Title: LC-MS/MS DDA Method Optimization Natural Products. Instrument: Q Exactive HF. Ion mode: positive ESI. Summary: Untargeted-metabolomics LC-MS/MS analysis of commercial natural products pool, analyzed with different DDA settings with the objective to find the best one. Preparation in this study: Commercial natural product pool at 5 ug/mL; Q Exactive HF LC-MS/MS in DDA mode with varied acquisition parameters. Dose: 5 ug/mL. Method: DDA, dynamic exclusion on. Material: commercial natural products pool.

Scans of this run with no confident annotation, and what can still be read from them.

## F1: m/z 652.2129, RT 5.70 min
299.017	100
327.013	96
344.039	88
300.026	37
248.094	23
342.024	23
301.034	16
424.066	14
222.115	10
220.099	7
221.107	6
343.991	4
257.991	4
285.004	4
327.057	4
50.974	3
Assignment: Ion C32H39BrN5O5+, likely [M+H]+ of C32H38BrN5O5; structure open.
Peak assignments: 424.066 C21H19BrN3O2+; 344.039 C16H15BrN3O+; 342.024 C16H13BrN3O+; 327.013 C16H12BrN2O+; 301.034 C15H14BrN2+; 300.026 C15H13BrN2+•; 299.017 C15H12BrN2+; 257.991 C13H9BrN+; 248.094 C14H10N5+; 222.115 C15H14N2+•; 221.107 C15H13N2+
Ranked candidates for C32H38BrN5O5 [M+H]+: CC(C)CC1C(=O)N2CCCC2C2(O)OC(NC(=O)C3=CN(C)C4Cc5c(Br)[nH]c6cccc(c56)C4=C3)(C(C)C)C(=O)N12 (in silico): 0.07; CCC(C)C1C(=O)N2CCCC2C2(O)OC(NC(=O)C3=CN(C)C4Cc5c(Br)[nH]c6cccc(c56)C4=C3)(C(C)C)C(=O)N12 (in silico): 0.03; not listed: 0.90

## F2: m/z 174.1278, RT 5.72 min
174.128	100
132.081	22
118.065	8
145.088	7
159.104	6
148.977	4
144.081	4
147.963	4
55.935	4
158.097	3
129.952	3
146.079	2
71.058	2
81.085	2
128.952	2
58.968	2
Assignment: [M+H]+ of C12H15N, probably 2,2,4-Trimethyl-1,2-dihydroquinoline, CC1=CC(C)(C)Nc2ccccc21. Class: Quinolines and derivatives.
Peak assignments: 174.128 C12H16N+ precursor; 159.104 C11H13N+•; 158.097 C11H12N+ (loss of CH4); 145.088 C10H11N+•; 144.081 C10H10N+ (loss of C2H6); 132.081 C9H10N+ (loss of C3H6); 118.065 C8H8N+ (loss of C4H8)
Ranked candidates for C12H15N [M+H]+: 2,2,4-Trimethyl-1,2-dihydroquinoline, CC1=CC(C)(C)Nc2ccccc21: 0.89; not listed: 0.11

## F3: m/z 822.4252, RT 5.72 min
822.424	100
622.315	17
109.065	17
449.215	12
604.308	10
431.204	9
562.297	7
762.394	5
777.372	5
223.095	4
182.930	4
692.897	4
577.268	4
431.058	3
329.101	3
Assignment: The ion is C40H65NNaO15+. Class: Carboxylic acids and derivatives.
Peak assignments: 822.424 C40H65NNaO15+ precursor; 449.215 C22H34NaO8+; 431.204 C22H32NaO7+; 329.101 C16H18NaO6+; 223.095 C10H16NaO4+; 109.065 C7H9O+
